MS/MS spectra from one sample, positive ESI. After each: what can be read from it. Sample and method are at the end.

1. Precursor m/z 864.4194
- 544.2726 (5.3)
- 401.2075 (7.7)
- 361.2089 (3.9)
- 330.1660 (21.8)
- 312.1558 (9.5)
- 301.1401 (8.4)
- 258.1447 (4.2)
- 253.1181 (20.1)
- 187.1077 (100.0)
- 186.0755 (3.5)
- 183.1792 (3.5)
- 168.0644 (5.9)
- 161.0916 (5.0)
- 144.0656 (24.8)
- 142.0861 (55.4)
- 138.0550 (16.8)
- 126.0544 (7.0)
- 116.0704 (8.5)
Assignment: Ion C36H62N7O17+, likely [M+H]+ of C36H61N7O17; structure open. tR 240 s.
Assigned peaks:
- 116.0704 C5H10NO2+
- 126.0544 C6H8NO2+
- 138.0550 C7H8NO2+
- 142.0861 C7H12NO2+
- 144.0656 C6H10NO3+
- 161.0916 C6H13N2O3+
- 187.1077 C8H15N2O3+
- 253.1181 C12H17N2O4+
- 258.1447 C11H20N3O4+

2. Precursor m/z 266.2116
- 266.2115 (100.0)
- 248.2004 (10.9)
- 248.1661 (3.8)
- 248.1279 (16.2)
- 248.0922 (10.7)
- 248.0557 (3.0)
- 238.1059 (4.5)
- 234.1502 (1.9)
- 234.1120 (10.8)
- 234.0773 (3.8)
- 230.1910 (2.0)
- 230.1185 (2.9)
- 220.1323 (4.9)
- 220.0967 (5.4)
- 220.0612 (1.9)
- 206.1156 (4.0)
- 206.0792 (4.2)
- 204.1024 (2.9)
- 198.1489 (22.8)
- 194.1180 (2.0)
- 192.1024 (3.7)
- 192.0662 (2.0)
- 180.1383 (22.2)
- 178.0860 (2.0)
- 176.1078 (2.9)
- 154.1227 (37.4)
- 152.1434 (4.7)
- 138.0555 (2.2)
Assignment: Tentative composition C16H28NO2+. The call may need more than this one scan. tR 224 s.
Assigned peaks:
- 138.0555 C7H8NO2+ loss of C9H20
- 152.1434 C10H18N+ loss of C6H10O2
- 154.1227 C9H16NO+ loss of C7H12O
- 180.1383 C11H18NO+ loss of C5H10O
- 194.1180 C11H16NO2+ loss of C5H12
- 198.1489 C11H20NO2+ loss of C5H8
- 230.1910 C16H24N+ loss of 2 H2O
- 248.2004 C16H26NO+ loss of H2O
- 266.2115 C16H28NO2+ (precursor)

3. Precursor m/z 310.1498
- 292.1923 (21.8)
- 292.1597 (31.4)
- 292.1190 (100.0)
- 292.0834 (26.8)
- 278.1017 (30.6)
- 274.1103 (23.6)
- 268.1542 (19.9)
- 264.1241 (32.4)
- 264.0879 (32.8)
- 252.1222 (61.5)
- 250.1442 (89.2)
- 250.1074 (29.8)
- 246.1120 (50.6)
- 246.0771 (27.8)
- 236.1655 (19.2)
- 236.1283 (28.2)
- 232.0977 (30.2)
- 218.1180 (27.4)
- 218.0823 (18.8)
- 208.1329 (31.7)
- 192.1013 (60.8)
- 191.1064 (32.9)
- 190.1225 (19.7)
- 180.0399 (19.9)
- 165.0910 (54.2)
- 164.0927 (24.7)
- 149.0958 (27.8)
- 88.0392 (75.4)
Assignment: Losses from the precursor: C6H10O4 to 164.0927. Small ions: 164.0927 C7H10N5+, 88.0392 C3H6NO2+. tR 183 s.

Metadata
Source given for the study: environmental samples
MS platform: Q Exactive
Preparation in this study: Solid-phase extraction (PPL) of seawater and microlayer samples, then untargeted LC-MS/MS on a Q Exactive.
Sample: setting: seaspray mesocosm; extract: solid-phase extraction (PPL); material: total organic matter
Title: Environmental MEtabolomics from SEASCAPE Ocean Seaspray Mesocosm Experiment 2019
